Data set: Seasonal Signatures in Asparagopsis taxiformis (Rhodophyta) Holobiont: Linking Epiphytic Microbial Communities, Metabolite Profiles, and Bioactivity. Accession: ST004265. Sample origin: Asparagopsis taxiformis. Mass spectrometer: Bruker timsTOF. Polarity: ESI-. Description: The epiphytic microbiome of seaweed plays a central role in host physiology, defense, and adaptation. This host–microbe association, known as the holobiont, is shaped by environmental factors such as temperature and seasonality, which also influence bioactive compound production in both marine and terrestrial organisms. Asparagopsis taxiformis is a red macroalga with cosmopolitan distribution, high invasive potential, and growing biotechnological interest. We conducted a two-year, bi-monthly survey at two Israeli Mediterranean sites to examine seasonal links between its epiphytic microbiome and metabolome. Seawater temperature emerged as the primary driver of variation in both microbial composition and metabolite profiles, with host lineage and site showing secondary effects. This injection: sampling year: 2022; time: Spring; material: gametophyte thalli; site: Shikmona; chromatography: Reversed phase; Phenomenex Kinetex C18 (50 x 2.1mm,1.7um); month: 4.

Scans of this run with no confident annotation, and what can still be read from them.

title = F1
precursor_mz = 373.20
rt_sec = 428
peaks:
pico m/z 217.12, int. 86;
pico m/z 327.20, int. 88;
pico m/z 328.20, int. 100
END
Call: Tentative composition C17H34NaO5S-. This ion alone may not settle the call.

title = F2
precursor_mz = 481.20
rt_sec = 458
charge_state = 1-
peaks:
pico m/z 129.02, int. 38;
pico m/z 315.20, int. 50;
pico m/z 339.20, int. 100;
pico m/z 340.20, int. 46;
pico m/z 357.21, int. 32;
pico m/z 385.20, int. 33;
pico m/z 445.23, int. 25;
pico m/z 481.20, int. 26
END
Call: Ion formula C25H34ClO7-; adduct and structure open. This ion alone may not settle the call. Confidence 0.90.

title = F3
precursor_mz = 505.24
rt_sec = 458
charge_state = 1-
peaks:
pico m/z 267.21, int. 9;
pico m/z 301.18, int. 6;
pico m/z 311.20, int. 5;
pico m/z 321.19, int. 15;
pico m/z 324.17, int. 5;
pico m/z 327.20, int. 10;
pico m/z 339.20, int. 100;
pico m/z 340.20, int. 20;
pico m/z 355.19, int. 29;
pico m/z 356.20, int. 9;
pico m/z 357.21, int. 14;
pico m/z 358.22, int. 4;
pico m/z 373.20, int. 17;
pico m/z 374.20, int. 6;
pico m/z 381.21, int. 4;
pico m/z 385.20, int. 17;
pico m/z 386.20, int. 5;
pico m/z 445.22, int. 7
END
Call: Ion formula C27H37O9-; adduct and structure open. This ion alone may not settle the call. Confidence 0.90.

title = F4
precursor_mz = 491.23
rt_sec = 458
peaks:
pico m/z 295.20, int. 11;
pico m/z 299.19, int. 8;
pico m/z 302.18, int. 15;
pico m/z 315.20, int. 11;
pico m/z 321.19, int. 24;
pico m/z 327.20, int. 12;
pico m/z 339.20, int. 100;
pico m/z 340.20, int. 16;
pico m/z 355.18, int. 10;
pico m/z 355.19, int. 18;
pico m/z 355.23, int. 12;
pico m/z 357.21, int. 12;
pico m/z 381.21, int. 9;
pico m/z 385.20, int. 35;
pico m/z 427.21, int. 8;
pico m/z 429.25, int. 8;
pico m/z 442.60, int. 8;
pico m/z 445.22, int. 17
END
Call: Ion formula C26H35O9-; adduct and structure open. This ion alone may not settle the call. Confidence 0.90.

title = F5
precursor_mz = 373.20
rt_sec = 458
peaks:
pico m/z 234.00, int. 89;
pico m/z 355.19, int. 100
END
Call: Tentative composition C20H30NaO5-. This ion alone may not settle the call. Confidence 0.88.

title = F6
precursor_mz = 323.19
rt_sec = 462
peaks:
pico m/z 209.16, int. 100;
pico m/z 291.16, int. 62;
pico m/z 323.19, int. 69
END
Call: Tentative composition C18H27O5-. This scan alone may not settle the call.

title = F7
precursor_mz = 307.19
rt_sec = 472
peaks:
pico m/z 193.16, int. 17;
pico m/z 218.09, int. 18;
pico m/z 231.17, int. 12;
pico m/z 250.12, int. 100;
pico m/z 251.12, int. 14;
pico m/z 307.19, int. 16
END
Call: Tentative composition C16H28NaO4-. This ion alone may not settle the call.

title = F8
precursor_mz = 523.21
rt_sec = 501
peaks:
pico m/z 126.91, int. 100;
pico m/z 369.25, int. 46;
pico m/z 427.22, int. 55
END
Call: Ion formula C27H36ClO8-; adduct and structure open. This ion alone may not settle the call.

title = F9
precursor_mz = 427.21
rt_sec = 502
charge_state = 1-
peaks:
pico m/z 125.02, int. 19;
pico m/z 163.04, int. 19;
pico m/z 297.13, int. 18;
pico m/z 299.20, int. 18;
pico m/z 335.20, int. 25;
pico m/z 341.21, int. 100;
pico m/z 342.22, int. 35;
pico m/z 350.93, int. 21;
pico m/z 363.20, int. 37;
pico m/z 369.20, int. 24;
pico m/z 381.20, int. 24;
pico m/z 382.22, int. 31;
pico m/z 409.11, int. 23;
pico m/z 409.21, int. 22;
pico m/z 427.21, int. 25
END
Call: Ion formula C25H31O6-; adduct and structure open. This ion alone may not settle the call.

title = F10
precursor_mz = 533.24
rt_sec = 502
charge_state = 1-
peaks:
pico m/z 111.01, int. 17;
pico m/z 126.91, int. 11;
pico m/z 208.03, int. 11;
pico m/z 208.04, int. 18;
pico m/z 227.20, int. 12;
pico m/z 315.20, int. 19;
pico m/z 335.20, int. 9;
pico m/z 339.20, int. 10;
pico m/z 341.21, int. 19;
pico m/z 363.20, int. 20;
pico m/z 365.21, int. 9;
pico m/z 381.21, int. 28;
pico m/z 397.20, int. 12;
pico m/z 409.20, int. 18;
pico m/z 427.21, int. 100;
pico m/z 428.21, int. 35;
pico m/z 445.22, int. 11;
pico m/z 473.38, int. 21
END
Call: Ion formula C28H37O10-; adduct and structure open. This ion alone may not settle the call. Confidence 0.96.

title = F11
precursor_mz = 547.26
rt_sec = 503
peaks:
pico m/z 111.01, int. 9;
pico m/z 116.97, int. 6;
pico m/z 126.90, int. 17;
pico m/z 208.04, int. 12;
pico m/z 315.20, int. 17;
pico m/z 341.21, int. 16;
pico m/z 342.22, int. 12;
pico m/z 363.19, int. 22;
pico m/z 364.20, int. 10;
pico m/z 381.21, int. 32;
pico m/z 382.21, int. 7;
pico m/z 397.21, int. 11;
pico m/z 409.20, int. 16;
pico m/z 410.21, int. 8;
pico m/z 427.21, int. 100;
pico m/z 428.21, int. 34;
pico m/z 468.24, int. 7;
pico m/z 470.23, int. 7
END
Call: Ion formula C29H39O10-; adduct and structure open. This ion alone may not settle the call. Confidence 0.96.

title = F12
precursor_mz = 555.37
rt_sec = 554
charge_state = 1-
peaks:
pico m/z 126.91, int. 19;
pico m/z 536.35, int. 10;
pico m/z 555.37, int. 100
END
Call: Tentative composition C28H56ClO8-. This ion alone may not settle the call.
